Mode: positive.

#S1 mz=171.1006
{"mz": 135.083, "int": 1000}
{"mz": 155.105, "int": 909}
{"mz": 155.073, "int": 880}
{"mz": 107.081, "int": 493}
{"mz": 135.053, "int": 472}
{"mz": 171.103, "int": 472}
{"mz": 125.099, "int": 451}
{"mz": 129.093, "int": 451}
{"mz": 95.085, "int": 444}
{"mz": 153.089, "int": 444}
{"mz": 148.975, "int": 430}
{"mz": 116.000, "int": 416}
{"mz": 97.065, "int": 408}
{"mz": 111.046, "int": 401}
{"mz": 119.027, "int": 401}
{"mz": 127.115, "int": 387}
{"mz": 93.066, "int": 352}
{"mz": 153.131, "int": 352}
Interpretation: The ion is C9H15O3+. This scan alone may not settle the call. Some main peaks are unassigned, so the spectrum may be mixed. RT = 63 s

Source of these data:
Species: Homo sapiens
Acquired on: maXis
Preparation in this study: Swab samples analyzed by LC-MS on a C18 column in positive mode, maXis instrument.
Method: C18 column, positive mode, maXis
Material: skin swab, hand
Study: Surferbiome London
Repository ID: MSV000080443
